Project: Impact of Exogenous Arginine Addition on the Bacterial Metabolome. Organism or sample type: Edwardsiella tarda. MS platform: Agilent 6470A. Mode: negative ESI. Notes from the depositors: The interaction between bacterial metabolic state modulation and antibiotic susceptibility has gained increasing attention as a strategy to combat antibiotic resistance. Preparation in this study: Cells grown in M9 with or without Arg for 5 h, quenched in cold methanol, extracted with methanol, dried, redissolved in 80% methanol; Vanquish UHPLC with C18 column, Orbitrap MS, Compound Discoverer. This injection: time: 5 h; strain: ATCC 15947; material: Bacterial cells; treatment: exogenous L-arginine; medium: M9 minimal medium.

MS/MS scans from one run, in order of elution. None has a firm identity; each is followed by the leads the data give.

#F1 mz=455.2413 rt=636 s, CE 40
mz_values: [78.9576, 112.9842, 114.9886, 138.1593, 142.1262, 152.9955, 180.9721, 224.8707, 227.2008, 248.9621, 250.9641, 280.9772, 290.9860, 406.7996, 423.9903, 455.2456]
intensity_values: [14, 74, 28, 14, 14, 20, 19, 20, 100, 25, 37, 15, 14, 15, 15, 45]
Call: Ion formula C20H40O9P-; adduct and structure open. This scan alone may not settle the call. Much of the strong signal is not assigned to this ion. The spectrum may be mixed.

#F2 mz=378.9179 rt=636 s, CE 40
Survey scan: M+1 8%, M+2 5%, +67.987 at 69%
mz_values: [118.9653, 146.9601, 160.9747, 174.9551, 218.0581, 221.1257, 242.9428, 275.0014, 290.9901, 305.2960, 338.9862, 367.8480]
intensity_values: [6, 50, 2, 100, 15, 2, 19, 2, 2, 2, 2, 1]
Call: Reads as inorganic or metal-containing ion. (p = 0.80)

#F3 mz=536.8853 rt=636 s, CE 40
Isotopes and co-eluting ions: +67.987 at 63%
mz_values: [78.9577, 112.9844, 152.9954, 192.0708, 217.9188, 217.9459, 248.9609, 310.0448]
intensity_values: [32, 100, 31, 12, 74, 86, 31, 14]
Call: Reads as inorganic or metal-containing ion. (p = 0.80)

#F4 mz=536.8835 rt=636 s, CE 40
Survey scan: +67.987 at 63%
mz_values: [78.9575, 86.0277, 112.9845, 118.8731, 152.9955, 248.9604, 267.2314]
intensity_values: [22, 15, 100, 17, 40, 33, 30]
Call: Reads as inorganic or metal-containing ion. (p = 0.80)

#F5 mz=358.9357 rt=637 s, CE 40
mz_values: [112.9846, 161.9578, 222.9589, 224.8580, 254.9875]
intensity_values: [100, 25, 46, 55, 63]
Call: Reads as inorganic or metal-containing ion. (p = 0.65) The spectrum may be mixed.

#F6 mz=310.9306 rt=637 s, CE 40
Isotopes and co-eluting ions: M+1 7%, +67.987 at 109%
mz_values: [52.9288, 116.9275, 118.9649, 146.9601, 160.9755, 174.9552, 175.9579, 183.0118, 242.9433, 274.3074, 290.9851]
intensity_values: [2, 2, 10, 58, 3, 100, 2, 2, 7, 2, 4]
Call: Reads as inorganic or metal-containing ion. (p = 0.80)

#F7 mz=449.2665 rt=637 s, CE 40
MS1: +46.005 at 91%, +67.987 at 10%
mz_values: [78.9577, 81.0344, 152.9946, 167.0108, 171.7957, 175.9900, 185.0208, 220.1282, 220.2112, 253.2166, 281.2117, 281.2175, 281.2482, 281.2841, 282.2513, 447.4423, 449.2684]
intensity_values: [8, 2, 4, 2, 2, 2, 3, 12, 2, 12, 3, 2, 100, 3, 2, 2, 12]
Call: Tentatively CCCCCCCCC=CCCCCCCCC(=O)OCC(O)COP(=O)(O)OC or a related isomer (C22H43O7P, [M-H]-). Class: Glycerophospholipids. (p = 0.52).
Structure candidates for C22H43O7P [M-H]-, most likely first: 32% CCCCCCCCC=CCCCCCCCC(=O)OCC(O)COP(=O)(O)OC | 7% (2-methoxy-3-phosphonooxypropyl) (Z)-octadec-9-enoate, CCCCCCCCC=CCCCCCCCC(=O)OCC(COP(=O)(O)O)OC | 5% CCCCCCCCC=CCCCCCCCC(=O)OC(CO)COP(=O)(O)OC | 56% other

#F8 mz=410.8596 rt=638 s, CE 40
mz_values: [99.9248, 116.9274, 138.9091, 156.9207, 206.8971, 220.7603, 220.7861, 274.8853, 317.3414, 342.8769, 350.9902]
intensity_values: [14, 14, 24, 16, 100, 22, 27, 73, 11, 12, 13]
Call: Reads as inorganic or metal-containing ion. (p = 0.80) The spectrum may be mixed.
